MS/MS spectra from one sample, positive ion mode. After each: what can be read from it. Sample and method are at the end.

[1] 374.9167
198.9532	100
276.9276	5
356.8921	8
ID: Reads as inorganic or metal-containing ion. Estimated probability 0.80. tR 15.1 min. CE 40.

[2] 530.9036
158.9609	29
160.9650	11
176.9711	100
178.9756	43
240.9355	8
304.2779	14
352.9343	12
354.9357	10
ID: Reads as inorganic or metal-containing ion. Estimated probability 0.80. tR 15.1 min. CE 40.

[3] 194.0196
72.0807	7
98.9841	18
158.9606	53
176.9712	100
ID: Reads as inorganic or metal-containing ion. Estimated probability 0.80. The spectrum may be mixed. tR 15.1 min. CE 40.

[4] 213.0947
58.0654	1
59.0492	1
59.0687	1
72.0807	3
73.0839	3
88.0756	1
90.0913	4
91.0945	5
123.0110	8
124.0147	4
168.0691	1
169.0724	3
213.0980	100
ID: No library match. Formula: undetermined. Fragments with one fitting formula: 90.0913 C4H12NO+, 88.0756 C4H10NO+, 59.0492 C3H7O+, 58.0654 C3H8N+. The spectrum may be mixed. tR 15.1 min. CE 40.

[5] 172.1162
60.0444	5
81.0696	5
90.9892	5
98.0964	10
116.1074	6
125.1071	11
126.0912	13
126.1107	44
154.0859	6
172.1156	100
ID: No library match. Formula: undetermined. Neutral losses: CH2O2 to 126.1107. Fragments with one fitting formula: 98.0964 C6H12N+, 81.0696 C6H9+. The spectrum may be mixed. tR 15.2 min. CE 40.

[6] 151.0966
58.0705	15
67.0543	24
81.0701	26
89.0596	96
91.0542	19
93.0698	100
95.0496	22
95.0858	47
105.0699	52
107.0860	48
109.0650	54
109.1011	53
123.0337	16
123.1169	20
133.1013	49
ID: C6H15O4+; most likely C6H14O4 as [M+H]+. No structure assigned. tR 15.2 min. CE 40.

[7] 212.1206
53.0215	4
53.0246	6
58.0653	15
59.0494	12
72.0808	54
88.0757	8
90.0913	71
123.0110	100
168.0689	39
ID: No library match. Formula: undetermined. Fragments with one fitting formula: 72.0808 C4H10N+, 58.0653 C3H8N+. The spectrum may be mixed. tR 15.2 min. CE 40.

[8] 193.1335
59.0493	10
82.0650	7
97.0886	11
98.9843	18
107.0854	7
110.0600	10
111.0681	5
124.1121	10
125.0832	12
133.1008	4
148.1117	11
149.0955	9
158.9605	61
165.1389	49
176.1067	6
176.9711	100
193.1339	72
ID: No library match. Formula: undetermined. Neutral losses: CO to 165.1389, CH3NO to 148.1117. Fragments with one fitting formula: 165.1389 C10H17N2+, 148.1117 C10H14N+, 124.1121 C8H14N+, 110.0600 C6H8NO+, 107.0854 C8H11+, 82.0650 C5H8N+, 59.0493 C3H7O+. tR 15.2 min. CE 40.

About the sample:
Instrument: Thermo Q Exactive HF-X Orbitrap
Method: data-dependent MS/MS, positive mode
Run type: pooled QC
Sample: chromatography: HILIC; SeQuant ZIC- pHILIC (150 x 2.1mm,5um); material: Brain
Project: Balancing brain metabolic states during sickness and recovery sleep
